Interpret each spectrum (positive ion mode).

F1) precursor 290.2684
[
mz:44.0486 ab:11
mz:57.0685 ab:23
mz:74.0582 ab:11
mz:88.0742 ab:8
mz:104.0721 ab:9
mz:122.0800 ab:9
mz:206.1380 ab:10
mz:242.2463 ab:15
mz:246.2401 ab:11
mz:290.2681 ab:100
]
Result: Composition C16H36NO3+; not identified further. This scan alone may not settle the call. Retention 70.4 min.

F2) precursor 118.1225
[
mz:44.0503 ab:20 = C2H6N+ (loss of C4H10O)
mz:45.0342 ab:8 = C2H5O+ (loss of C4H11N)
mz:58.0657 ab:76 = C3H8N+ (loss of C3H8O)
mz:59.0735 ab:100
mz:72.0814 ab:12 = C4H10N+ (loss of C2H6O)
mz:100.1120 ab:12 = C6H14N+ (loss of H2O)
mz:118.1220 ab:8 = C6H16NO+ (precursor)
]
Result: [M+H]+ of C6H15NO, probably N,N-Diethylethanolamine, CCN(CC)CCO. Retention 70.7 min.
Chance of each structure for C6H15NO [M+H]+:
  N,N-Diethylethanolamine, CCN(CC)CCO, p=80%
  none of these, p=20%

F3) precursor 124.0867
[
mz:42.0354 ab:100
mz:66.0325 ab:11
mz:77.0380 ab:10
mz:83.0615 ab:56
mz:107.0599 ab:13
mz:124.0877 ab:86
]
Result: Composition C6H10N3+; not identified further. This scan alone may not settle the call. Retention 70.8 min.

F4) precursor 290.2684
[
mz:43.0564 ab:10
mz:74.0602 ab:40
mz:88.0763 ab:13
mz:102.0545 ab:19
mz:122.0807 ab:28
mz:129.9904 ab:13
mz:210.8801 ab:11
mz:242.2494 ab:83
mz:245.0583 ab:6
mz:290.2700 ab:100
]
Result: Tentative composition C16H36NO3+. This scan alone may not settle the call. Retention 71.0 min.

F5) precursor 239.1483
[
mz:45.0342 ab:100 = C2H5O+
mz:84.9589 ab:7
mz:89.0585 ab:39
mz:107.0844 ab:6 = C8H11+
mz:112.0715 ab:8
mz:133.9085 ab:13
mz:140.1086 ab:3
mz:148.8375 ab:5
]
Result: [M+H]+ of C10H22O6; best candidate, uncertain: pentaethylene glycol, OCCOCCOCCOCCOCCO. This scan alone may not settle the call. Retention 71.0 min.
Chance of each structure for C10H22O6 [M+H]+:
  pentaethylene glycol, OCCOCCOCCOCCOCCO, p=61%
  none of these, p=39%

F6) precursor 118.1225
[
mz:44.0503 ab:23 = C2H6N+ (loss of C4H10O)
mz:45.0342 ab:9 = C2H5O+ (loss of C4H11N)
mz:58.0656 ab:64 = C3H8N+ (loss of C3H8O)
mz:59.0734 ab:100
mz:72.0815 ab:19 = C4H10N+ (loss of C2H6O)
mz:74.0967 ab:5 = C4H12N+ (loss of C2H4O)
mz:100.1119 ab:7 = C6H14N+ (loss of H2O)
mz:118.1215 ab:9 = C6H16NO+ (precursor)
]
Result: [M+H]+ of C6H15NO, probably N,N-Diethylethanolamine, CCN(CC)CCO. Retention 71.2 min.
Chance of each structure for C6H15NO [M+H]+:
  N,N-Diethylethanolamine, CCN(CC)CCO, p=80%
  none of these, p=20%

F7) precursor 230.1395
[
mz:84.9566 ab:10
mz:124.0865 ab:57 = C6H10N3+
mz:124.9019 ab:10
mz:148.0874 ab:33 = C8H10N3+ (loss of C4H6N2)
mz:156.8907 ab:26
mz:189.1120 ab:35
mz:230.1389 ab:100 = C12H16N5+ (precursor)
]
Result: Tentative composition C12H16N5+. This scan alone may not settle the call. Retention 71.4 min.

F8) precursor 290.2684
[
mz:56.0489 ab:33 = C3H6N+
mz:57.0694 ab:55 = C4H9+
mz:60.0451 ab:77 = C2H6NO+
mz:74.0604 ab:73 = C3H8NO+
mz:100.1108 ab:66
mz:109.0930 ab:37
mz:118.0839 ab:49
mz:122.0815 ab:100 = C4H12NO3+
mz:242.2468 ab:80 = C15H32NO+ (loss of CH4O2)
mz:290.2671 ab:92 = C16H36NO3+ (precursor)
]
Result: Ion C16H36NO3+, likely [M+H]+ of C16H35NO3; structure open. Retention 71.5 min.
Chance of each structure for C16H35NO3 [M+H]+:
  N,N-bis(2-hydroxyethyl)dodecan-1-amine oxide, CCCCCCCCCCCC[N+]([O-])(CCO)CCO, p=29%
  none of these, p=71%

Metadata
Organism: Homo sapiens
MS platform: 6545 Q-TOF LC/MS
Study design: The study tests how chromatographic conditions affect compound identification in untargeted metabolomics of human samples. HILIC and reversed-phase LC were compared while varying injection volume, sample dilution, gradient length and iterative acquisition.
This injection: dose: 15 uL injection
Study: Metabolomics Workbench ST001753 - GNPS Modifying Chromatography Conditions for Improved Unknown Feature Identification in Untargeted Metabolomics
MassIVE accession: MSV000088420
